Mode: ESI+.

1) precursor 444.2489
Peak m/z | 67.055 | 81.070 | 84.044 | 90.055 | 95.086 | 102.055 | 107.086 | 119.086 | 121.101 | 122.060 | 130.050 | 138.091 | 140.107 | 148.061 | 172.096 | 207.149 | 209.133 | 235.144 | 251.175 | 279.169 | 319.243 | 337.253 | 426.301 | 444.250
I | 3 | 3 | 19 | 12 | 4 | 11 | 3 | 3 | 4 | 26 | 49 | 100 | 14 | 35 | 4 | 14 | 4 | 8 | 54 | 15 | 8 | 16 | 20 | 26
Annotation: Fragments with one fitting formula: 140.107 C8H14NO+, 138.091 C8H12NO+, 130.050 C5H8NO3+, 122.060 C7H8NO+, 102.055 C4H8NO2+, 90.055 C3H8NO2+, 84.044 C4H6NO+. Candidate ion formulas, none certain: C24H34N3O5+ 0.45. Retention 281 s.

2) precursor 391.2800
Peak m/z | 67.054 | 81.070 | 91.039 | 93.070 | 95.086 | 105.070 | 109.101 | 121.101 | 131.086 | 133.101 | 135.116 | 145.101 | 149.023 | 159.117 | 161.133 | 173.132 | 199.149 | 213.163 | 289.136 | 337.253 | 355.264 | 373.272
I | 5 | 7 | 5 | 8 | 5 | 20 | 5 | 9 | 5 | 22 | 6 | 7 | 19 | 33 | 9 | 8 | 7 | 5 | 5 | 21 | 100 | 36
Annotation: Fragments with one fitting formula: 173.132 C13H17+, 161.133 C12H17+, 159.117 C12H15+, 145.101 C11H13+, 135.116 C10H15+, 133.101 C10H13+, 131.086 C10H11+, 121.101 C9H13+, 109.101 C8H13+, 105.070 C8H9+, 93.070 C7H9+, 81.070 C6H9+. Retention 281 s.

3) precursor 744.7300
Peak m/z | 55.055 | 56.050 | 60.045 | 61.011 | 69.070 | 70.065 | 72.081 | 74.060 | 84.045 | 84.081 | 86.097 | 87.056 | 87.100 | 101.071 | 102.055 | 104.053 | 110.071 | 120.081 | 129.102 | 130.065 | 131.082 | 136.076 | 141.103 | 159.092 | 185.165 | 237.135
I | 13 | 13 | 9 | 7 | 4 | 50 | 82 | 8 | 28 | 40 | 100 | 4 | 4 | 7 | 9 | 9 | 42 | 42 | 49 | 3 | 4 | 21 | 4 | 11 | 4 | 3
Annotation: Fragments with one fitting formula: 159.092 C10H11N2+, 136.076 C8H10NO+, 120.081 C8H10N+, 110.071 C5H8N3+, 102.055 C4H8NO2+, 101.071 C4H9N2O+, 86.097 C5H12N+, 84.081 C5H10N+, 84.045 C4H6NO+, 74.060 C3H8NO+, 72.081 C4H10N+, 70.065 C4H8N+, 60.045 C2H6NO+, 56.050 C3H6N+, 55.055 C4H7+. Retention 295 s.

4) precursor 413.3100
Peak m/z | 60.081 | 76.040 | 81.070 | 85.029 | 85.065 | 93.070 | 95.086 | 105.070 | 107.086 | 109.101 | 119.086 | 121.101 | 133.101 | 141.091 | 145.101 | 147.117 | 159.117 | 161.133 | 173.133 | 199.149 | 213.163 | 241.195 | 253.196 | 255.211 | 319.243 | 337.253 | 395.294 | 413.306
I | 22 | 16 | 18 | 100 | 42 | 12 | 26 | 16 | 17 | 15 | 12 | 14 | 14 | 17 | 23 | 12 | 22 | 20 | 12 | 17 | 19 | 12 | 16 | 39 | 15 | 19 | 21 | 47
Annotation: Fragments with one fitting formula: 173.133 C13H17+, 161.133 C12H17+, 159.117 C12H15+, 147.117 C11H15+, 145.101 C11H13+, 141.091 C8H13O2+, 133.101 C10H13+, 121.101 C9H13+, 119.086 C9H11+, 109.101 C8H13+, 107.086 C8H11+, 105.070 C8H9+, 95.086 C7H11+, 93.070 C7H9+, 85.065 C5H9O+, 85.029 C4H5O2+, 81.070 C6H9+, 76.040 C2H6NO2+, 60.081 C3H10N+. Retention 281 s.

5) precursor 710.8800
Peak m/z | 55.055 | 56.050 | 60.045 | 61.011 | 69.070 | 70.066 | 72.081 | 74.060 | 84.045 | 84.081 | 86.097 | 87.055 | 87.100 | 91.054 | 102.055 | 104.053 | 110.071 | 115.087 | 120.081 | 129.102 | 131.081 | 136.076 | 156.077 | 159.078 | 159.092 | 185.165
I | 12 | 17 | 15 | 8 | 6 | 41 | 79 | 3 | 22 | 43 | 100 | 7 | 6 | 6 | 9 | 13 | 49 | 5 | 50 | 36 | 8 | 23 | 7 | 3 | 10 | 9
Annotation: Fragments with one fitting formula: 159.092 C10H11N2+, 156.077 C6H10N3O2+, 136.076 C8H10NO+, 131.081 C5H11N2O2+, 120.081 C8H10N+, 115.087 C5H11N2O+, 110.071 C5H8N3+, 102.055 C4H8NO2+, 91.054 C7H7+, 87.055 C3H7N2O+, 86.097 C5H12N+, 84.081 C5H10N+, 84.045 C4H6NO+, 72.081 C4H10N+, 70.066 C4H8N+, 69.070 C5H9+, 60.045 C2H6NO+, 56.050 C3H6N+, 55.055 C4H7+. Retention 288 s.

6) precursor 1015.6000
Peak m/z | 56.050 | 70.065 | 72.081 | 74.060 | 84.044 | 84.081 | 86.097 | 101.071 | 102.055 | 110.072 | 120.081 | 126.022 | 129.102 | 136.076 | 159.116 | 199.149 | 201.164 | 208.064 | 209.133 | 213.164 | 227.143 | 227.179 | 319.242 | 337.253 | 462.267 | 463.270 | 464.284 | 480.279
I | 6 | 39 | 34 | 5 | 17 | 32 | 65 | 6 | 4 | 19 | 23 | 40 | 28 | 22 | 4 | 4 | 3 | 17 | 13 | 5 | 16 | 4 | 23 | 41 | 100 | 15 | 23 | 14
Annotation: Fragments with one fitting formula: 136.076 C8H10NO+, 120.081 C8H10N+, 101.071 C4H9N2O+, 86.097 C5H12N+, 84.081 C5H10N+, 84.044 C4H6NO+, 72.081 C4H10N+, 70.065 C4H8N+, 56.050 C3H6N+. Retention 288 s.

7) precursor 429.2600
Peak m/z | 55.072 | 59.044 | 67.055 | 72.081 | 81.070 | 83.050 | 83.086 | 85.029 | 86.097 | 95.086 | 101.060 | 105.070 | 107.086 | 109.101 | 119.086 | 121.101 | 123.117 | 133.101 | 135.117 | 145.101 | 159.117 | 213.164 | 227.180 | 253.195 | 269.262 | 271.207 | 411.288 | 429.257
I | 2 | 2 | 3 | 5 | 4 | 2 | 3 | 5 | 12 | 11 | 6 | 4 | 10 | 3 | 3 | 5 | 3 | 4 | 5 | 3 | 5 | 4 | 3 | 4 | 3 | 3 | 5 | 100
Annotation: Fragments with one fitting formula: 159.117 C12H15+, 145.101 C11H13+, 135.117 C10H15+, 133.101 C10H13+, 123.117 C9H15+, 121.101 C9H13+, 119.086 C9H11+, 109.101 C8H13+, 107.086 C8H11+, 105.070 C8H9+, 101.060 C5H9O2+, 95.086 C7H11+, 86.097 C5H12N+, 85.029 C4H5O2+, 83.086 C6H11+, 83.050 C5H7O+, 81.070 C6H9+, 72.081 C4H10N+, 67.055 C5H7+. Candidate ion formulas, none certain: C21H37N2O7+ 0.17. Retention 285 s.

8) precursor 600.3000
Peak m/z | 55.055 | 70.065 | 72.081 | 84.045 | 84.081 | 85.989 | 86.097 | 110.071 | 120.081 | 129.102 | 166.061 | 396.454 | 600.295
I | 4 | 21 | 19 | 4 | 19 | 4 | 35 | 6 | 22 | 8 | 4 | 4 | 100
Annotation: Fragments with one fitting formula: 166.061 C7H8N3O2+, 120.081 C8H10N+, 110.071 C5H8N3+, 86.097 C5H12N+, 84.081 C5H10N+, 84.045 C4H6NO+, 72.081 C4H10N+, 70.065 C4H8N+, 55.055 C4H7+. Retention 283 s.

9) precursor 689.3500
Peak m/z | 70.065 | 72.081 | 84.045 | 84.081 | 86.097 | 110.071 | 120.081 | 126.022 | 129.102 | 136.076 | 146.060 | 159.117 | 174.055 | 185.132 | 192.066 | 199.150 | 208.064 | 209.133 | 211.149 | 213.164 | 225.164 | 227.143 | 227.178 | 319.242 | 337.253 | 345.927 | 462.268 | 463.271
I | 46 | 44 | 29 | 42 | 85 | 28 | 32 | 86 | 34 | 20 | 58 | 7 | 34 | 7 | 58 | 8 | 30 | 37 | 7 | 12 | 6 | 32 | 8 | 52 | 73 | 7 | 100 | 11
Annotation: Fragments with one fitting formula: 159.117 C12H15+, 136.076 C8H10NO+, 120.081 C8H10N+, 110.071 C5H8N3+, 86.097 C5H12N+, 84.081 C5H10N+, 84.045 C4H6NO+, 72.081 C4H10N+, 70.065 C4H8N+. Retention 298 s.

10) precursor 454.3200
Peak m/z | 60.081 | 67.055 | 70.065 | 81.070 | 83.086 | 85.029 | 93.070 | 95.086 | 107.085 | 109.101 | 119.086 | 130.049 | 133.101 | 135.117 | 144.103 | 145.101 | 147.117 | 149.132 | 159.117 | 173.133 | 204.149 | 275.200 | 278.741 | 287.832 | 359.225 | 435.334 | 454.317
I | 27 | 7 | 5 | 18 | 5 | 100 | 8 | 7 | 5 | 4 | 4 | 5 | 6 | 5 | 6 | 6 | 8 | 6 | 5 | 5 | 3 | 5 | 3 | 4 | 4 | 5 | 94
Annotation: Fragments with one fitting formula: 173.133 C13H17+, 159.117 C12H15+, 149.132 C11H17+, 147.117 C11H15+, 145.101 C11H13+, 135.117 C10H15+, 133.101 C10H13+, 95.086 C7H11+, 93.070 C7H9+, 85.029 C4H5O2+, 81.070 C6H9+, 67.055 C5H7+, 60.081 C3H10N+. Candidate ion formulas, none certain: C22H48NO6S+ 0.13. Retention 293 s.

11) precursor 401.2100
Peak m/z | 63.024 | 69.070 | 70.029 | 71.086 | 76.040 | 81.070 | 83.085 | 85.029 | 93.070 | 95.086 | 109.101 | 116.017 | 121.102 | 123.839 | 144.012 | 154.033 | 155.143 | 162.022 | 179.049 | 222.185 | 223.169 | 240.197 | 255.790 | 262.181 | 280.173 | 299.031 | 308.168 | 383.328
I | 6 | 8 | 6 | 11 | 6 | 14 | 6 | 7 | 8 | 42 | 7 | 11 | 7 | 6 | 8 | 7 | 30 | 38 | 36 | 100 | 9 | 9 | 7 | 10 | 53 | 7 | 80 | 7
label | C5H3+ | C5H9+ | C3H4NO+ | C5H11+ | C2H6NO2+ | C6H9+ | C6H11+ | C4H5O2+ | C7H9+ | C7H11+ | C8H13+ | C4H6NOS+ | C9H13+ | - | C5H6NO2S+ | C7H8NOS+ | C10H19O+ | C5H8NO3S+ | - | C14H24NO+ | C14H23O2+ | - | - | C16H24NO2+ | C16H26NOS+ | - | C17H26NO2S+ (loss of C2H7NO3) | -
Annotation: C19H33N2O5S+; most likely C19H32N2O5S as [M+H]+. No structure assigned. Class: Carboxylic acids and derivatives. A better scan would help confirm this. Retention 282 s.

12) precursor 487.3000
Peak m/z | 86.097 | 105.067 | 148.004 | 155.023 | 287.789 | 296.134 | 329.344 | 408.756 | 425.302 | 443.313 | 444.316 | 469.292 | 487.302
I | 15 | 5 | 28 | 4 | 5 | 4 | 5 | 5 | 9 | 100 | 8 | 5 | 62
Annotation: Fragments with one fitting formula: 86.097 C5H12N+. Candidate ion formulas, none certain: C24H43N2O8+ 0.29. Retention 289 s.

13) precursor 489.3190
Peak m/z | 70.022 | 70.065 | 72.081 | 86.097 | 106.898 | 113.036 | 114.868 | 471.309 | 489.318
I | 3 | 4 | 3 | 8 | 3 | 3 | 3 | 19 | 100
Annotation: Losses from the precursor: H2O to 471.309. Fragments with one fitting formula: 86.097 C5H12N+, 72.081 C4H10N+, 70.065 C4H8N+. Retention 285 s.

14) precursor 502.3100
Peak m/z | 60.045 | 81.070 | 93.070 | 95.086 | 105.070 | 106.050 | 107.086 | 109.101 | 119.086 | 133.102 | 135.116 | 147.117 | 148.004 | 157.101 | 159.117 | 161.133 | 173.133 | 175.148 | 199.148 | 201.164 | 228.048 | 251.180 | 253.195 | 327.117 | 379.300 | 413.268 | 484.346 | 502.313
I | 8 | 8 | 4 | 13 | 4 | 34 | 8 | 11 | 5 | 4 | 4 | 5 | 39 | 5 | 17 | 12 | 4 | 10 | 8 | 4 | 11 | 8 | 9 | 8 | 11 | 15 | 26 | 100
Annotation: Fragments with one fitting formula: 173.133 C13H17+, 161.133 C12H17+, 159.117 C12H15+, 157.101 C12H13+, 147.117 C11H15+, 135.116 C10H15+, 133.102 C10H13+, 119.086 C9H11+, 109.101 C8H13+, 107.086 C8H11+, 106.050 C3H8NO3+, 105.070 C8H9+, 95.086 C7H11+, 93.070 C7H9+, 81.070 C6H9+, 60.045 C2H6NO+. Retention 280 s.

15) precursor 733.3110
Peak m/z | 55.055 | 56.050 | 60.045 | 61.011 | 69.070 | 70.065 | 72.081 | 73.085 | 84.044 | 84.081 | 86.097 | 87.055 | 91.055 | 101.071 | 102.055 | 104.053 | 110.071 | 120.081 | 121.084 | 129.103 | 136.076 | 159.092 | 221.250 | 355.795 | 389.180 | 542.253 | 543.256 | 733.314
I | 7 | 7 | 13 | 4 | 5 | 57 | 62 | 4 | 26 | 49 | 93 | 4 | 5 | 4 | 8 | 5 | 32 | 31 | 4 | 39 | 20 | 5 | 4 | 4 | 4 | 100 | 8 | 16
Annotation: Fragments with one fitting formula: 136.076 C8H10NO+, 120.081 C8H10N+, 110.071 C5H8N3+, 102.055 C4H8NO2+, 86.097 C5H12N+, 84.081 C5H10N+, 84.044 C4H6NO+, 72.081 C4H10N+, 70.065 C4H8N+, 60.045 C2H6NO+, 56.050 C3H6N+, 55.055 C4H7+. Candidate ion formulas, none certain: C39H49N4O6S2+ 0.11. Retention 298 s.

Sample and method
Source: Mus musculus
Acquired on: Q Exactive
Preparation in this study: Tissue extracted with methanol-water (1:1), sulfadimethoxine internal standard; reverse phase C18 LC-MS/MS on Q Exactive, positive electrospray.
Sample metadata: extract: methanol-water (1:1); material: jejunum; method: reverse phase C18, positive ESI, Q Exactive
Dataset: ABX 3D Mouse Plates 1-16
Tags: 3DMouse
MassIVE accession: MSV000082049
